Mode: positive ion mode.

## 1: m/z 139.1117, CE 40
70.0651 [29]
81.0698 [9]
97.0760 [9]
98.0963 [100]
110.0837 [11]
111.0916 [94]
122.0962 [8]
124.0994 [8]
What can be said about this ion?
Low-mass fragments fit 111.0916 C6H11N2+, 98.0963 C6H12N+, 97.0760 C5H9N2+, 81.0698 C6H9+, 70.0651 C4H8N+. The spectrum may be mixed. Retention 1.1 min.

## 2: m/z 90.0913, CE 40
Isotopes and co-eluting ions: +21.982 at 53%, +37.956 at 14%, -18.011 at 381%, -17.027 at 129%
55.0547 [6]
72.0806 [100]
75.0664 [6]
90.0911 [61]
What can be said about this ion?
Likely formula C4H11NO ([M+H]+, ion C4H12NO+). Estimated probability 0.88. Retention 1.1 min.
Possible structures for C4H11NO [M+H]+ (probability): Dimethylethanolamine, CN(C)CCO, p=0.41; 2-(ethylamino)ethanol, CCNCCO, p=0.07; propan-2-yloxymethanamine, CC(C)OCN, p=0.07; other, p=0.45
Peaks: 55.0547: C4H7+ loss of H2O + NH3; 72.0806: C4H10N+ loss of H2O; 90.0911: C4H12NO+ (precursor)

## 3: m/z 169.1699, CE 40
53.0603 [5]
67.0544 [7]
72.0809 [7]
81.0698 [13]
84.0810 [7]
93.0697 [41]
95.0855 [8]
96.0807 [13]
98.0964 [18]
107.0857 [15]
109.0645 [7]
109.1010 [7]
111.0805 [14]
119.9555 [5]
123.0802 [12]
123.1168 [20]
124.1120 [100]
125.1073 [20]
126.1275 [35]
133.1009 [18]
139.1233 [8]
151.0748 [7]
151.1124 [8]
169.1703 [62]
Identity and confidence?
Likely formula C10H20N2 ([M+H]+, ion C10H21N2+). Estimated probability 0.80. The spectrum may be mixed. Retention 1.1 min.
Peaks: 67.0544: C5H7+; 72.0809: C4H10N+ loss of C6H11N; 81.0698: C6H9+ loss of C4H12N2; 84.0810: C5H10N+ loss of C5H11N; 95.0855: C7H11+ loss of C3H10N2; 96.0807: C6H10N+ loss of C4H11N; 98.0964: C6H12N+ loss of C4H9N; 109.1010: C8H13+ loss of C2H8N2; 123.1168: C9H15+ loss of CH6N2; 124.1120: C8H14N+ loss of C2H7N; 125.1073: C7H13N2+ loss of C3H8; 126.1275: C8H16N+ loss of C2H5N; 139.1233: C8H15N2+ loss of C2H6; 169.1703: C10H21N2+ (precursor)

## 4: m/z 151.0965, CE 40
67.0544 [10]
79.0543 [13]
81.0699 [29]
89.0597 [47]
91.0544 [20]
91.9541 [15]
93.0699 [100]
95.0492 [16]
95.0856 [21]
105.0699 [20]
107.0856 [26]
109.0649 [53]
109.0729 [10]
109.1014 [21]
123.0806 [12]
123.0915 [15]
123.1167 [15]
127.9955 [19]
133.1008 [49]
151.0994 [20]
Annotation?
Likely formula C6H14O4 ([M+H]+, ion C6H15O4+). Much of the strong signal is not assigned to this ion. The spectrum may be mixed. Retention 1.1 min.

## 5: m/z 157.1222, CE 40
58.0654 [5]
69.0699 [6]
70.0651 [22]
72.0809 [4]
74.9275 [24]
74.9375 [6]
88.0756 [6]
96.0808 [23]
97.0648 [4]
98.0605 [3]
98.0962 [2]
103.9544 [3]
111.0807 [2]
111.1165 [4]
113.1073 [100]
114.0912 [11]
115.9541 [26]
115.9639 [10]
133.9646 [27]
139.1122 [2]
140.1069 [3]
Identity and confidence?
Low-mass fragments fit 114.0912 C6H12NO+, 113.1073 C6H13N2+, 96.0808 C6H10N+, 88.0756 C4H10NO+, 69.0699 C5H9+. The spectrum may be mixed. Retention 1.1 min.

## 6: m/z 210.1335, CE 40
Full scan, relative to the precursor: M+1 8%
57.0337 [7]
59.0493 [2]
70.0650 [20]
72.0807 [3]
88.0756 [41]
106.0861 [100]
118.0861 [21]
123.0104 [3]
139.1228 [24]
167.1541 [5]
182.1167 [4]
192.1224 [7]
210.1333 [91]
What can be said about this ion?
Likely bis-tris, OCCN(CCO)C(CO)(CO)CO or a close isomer (C8H19NO5, [M+H]+). Class: Organonitrogen compounds. Estimated probability 0.81. Retention 1.1 min.
Possible structures for C8H19NO5 [M+H]+ (probability): bis-tris, OCCN(CCO)C(CO)(CO)CO, p=0.44; other, p=0.56
Peaks: 57.0337: C3H5O+; 70.0650: C4H8N+; 88.0756: C4H10NO+; 106.0861: C4H12NO2+; 118.0861: C5H12NO2+ loss of C3H8O3; 192.1224: C8H18NO4+ loss of H2O; 210.1333: C8H20NO5+ (precursor)

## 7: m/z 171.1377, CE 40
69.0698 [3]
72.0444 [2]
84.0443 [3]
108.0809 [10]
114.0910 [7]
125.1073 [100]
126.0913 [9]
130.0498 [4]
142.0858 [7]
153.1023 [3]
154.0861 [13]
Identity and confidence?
Tentative composition C10H19O2+. The spectrum may be mixed. Retention 1.1 min.

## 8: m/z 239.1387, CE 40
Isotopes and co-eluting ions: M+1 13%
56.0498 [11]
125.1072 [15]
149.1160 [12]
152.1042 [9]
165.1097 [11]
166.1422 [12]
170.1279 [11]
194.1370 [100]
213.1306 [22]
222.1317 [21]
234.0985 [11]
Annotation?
Low-mass fragments fit 125.1072 C7H13N2+, 56.0498 C3H6N+. Retention 1.1 min.

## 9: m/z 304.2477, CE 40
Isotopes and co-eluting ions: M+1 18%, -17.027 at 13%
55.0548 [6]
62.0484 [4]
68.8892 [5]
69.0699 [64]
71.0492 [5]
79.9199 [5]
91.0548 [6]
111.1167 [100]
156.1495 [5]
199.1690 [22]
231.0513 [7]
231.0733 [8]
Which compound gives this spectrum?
Likely 2,2,4-Trimethyl-1,3-pentadienol diisobutyrate, CC(C)C(=O)OCC(C)(C)C(OC(=O)C(C)C)C(C)C or a close isomer (C16H30O4, [M+NH4]+). Class: Carboxylic acids and derivatives. Estimated probability 0.88. Retention 1.2 min.
Possible structures for C16H30O4 [M+NH4]+ (probability): 2,2,4-Trimethyl-1,3-pentadienol diisobutyrate, CC(C)C(=O)OCC(C)(C)C(OC(=O)C(C)C)C(C)C, p=0.44; other, p=0.56
Peaks: 55.0548: C4H7+; 69.0699: C5H9+; 71.0492: C4H7O+; 91.0548: C7H7+; 111.1167: C8H15+; 199.1690: C12H23O2+

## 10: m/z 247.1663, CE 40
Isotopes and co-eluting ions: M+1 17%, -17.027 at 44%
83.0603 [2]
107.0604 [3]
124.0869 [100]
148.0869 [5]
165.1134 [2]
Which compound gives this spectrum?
Tentative composition C12H19N6+. Estimated probability 0.74. Retention 1.2 min.
Peaks: 124.0869: C6H10N3+; 148.0869: C8H10N3+ loss of C4H9N3

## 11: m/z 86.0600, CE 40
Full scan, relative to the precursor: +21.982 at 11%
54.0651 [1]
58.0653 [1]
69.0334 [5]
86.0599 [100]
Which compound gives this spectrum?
Likely formula C4H7NO ([M+H]+, ion C4H8NO+). Estimated probability 0.78. Retention 1.2 min.
Possible structures for C4H7NO [M+H]+ (probability): Methacrylamide, C=C(C)C(N)=O, p=0.36; 3-methyl-2H-oxet-2-amine, CC1=COC1N, p=0.06; 2-(aminomethyl)prop-2-enal, C=C(C=O)CN, p=0.05; cyclopropanecarboxamide, NC(=O)C1CC1, p=0.03; other, p=0.50
Peaks: 58.0653: C3H8N+ loss of CO; 69.0334: C4H5O+ loss of NH3; 86.0599: C4H8NO+ (precursor)

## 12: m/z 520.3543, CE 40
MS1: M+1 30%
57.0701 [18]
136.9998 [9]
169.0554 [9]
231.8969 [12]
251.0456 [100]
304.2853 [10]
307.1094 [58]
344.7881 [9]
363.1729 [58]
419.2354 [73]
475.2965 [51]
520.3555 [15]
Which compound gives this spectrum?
[M+NH4]+ of C30H47O4P, probably bis(2,4-ditert-butylphenyl) ethyl phosphate, CCOP(=O)(Oc1ccc(C(C)(C)C)cc1C(C)(C)C)Oc1ccc(C(C)(C)C)cc1C(C)(C)C. Estimated probability 0.73. Retention 1.2 min.
Possible structures for C30H47O4P [M+NH4]+ (probability): bis(2,4-ditert-butylphenyl) ethyl phosphate, CCOP(=O)(Oc1ccc(C(C)(C)C)cc1C(C)(C)C)Oc1ccc(C(C)(C)C)cc1C(C)(C)C, p=0.73; other, p=0.27
Peaks: 57.0701: C4H9+; 136.9998: C3H6O4P+; 251.0456: C12H12O4P+; 307.1094: C16H20O4P+; 419.2354: C24H36O4P+; 475.2965: C28H44O4P+ loss of C2H7N; 520.3555: C30H51NO4P+ (precursor)

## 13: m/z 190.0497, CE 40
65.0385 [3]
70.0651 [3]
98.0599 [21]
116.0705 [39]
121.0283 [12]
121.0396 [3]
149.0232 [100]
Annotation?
Tentative composition C10H8NO3+. Estimated probability 0.86. The spectrum may be mixed. Retention 1.2 min.
Peaks: 121.0283: C7H5O2+ loss of C3H3NO; 149.0232: C8H5O3+ loss of C2H3N

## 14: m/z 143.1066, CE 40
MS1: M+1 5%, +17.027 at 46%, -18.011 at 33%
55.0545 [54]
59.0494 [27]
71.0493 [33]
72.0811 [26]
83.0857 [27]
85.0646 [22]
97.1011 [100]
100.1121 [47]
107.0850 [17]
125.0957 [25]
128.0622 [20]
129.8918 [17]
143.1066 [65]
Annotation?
Likely formula C8H14O2 ([M+H]+, ion C8H15O2+). Estimated probability 0.70. Retention 1.2 min.
Peaks: 55.0545: C4H7+ loss of C4H8O2; 59.0494: C3H7O+ loss of C5H8O; 71.0493: C4H7O+ loss of C4H8O; 83.0857: C6H11+ loss of C2H4O2; 85.0646: C5H9O+ loss of C3H6O; 97.1011: C7H13+ loss of CH2O2; 107.0850: C8H11+ loss of 2 H2O; 125.0957: C8H13O+ loss of H2O; 143.1066: C8H15O2+ (precursor)

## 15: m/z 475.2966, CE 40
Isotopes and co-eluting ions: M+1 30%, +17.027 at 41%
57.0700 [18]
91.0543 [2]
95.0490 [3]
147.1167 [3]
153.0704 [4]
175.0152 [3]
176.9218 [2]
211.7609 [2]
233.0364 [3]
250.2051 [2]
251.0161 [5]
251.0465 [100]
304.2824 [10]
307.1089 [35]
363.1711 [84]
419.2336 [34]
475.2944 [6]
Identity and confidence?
[M+H]+ of C28H43O4P; best candidate, uncertain: bis(2,4-ditert-butylphenyl) hydrogen phosphate, CC(C)(C)c1ccc(OP(=O)(O)Oc2ccc(C(C)(C)C)cc2C(C)(C)C)c(C(C)(C)C)c1. Class: Organic phosphoric acids and derivatives. Estimated probability 0.57. Retention 1.2 min.
Possible structures for C28H43O4P [M+H]+ (probability): bis(2,4-ditert-butylphenyl) hydrogen phosphate, CC(C)(C)c1ccc(OP(=O)(O)Oc2ccc(C(C)(C)C)cc2C(C)(C)C)c(C(C)(C)C)c1, p=0.57; other, p=0.43
Peaks: 57.0700: C4H9+; 251.0465: C12H12O4P+; 307.1089: C16H20O4P+; 363.1711: C20H28O4P+; 419.2336: C24H36O4P+ loss of C4H8; 475.2944: C28H44O4P+ (precursor)

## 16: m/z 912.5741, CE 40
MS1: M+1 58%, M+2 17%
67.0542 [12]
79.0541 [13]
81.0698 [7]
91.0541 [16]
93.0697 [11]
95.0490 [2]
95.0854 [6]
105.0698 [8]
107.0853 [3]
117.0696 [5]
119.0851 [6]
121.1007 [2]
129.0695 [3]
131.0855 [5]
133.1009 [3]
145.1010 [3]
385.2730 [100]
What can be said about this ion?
Low-mass fragments fit 131.0855 C10H11+, 119.0851 C9H11+, 105.0698 C8H9+, 95.0854 C7H11+, 93.0697 C7H9+, 91.0541 C7H7+, 81.0698 C6H9+, 79.0541 C6H7+, 67.0542 C5H7+. Retention 1.2 min.

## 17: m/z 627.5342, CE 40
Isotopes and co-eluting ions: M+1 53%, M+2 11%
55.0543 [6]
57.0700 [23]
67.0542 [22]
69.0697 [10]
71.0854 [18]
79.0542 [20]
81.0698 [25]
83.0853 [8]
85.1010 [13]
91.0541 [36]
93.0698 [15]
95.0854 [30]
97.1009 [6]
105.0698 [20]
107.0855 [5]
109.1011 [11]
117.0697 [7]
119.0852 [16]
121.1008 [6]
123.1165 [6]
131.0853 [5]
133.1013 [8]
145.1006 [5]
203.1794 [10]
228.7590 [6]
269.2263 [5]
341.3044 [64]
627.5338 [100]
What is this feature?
Tentative composition C41H71O4+. Estimated probability 0.51. Retention 1.2 min.
Peaks: 55.0543: C4H7+; 57.0700: C4H9+; 67.0542: C5H7+; 69.0697: C5H9+; 71.0854: C5H11+; 79.0542: C6H7+; 81.0698: C6H9+; 83.0853: C6H11+; 85.1010: C6H13+; 91.0541: C7H7+; 93.0698: C7H9+; 95.0854: C7H11+; 97.1009: C7H13+; 105.0698: C8H9+; 107.0855: C8H11+; 109.1011: C8H13+; 117.0697: C9H9+; 119.0852: C9H11+; 121.1008: C9H13+; 123.1165: C9H15+; 131.0853: C10H11+; 133.1013: C10H13+; 145.1006: C11H13+; 203.1794: C15H23+; 269.2263: C20H29+; 341.3044: C21H41O3+; 627.5338: C41H71O4+ (precursor)

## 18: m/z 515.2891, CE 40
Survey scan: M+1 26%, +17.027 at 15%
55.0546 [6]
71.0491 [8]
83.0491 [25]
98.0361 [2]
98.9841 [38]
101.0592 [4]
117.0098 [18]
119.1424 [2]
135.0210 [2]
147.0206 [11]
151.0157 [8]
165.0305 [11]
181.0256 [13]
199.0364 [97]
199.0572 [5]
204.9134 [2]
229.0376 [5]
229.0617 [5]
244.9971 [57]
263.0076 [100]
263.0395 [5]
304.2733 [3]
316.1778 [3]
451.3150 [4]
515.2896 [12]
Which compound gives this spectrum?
Ranked ion formulas (unconfirmed): C28H45NaO5P+ (score 0.09, explains 92%). Low-mass fragments fit 83.0491 C5H7O+, 71.0491 C4H7O+, 55.0546 C4H7+. Retention 1.2 min.

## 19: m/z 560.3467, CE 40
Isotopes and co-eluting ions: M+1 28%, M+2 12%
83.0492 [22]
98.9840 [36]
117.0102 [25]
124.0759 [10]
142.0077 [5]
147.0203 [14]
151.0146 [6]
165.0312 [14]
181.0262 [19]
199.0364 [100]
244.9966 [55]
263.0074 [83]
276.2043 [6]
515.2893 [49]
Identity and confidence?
Losses from the precursor: C2H7N to 515.2893. Low-mass fragments fit 124.0759 C7H10NO+, 83.0492 C5H7O+. Retention 1.2 min.

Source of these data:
Instrument: Thermo Q Exactive HF-X Orbitrap
Run details: method: data-dependent MS/MS, positive mode; run type: pooled QC; material: Brain; chromatography: HILIC; SeQuant ZIC- pHILIC (150 x 2.1mm,5um)
Study: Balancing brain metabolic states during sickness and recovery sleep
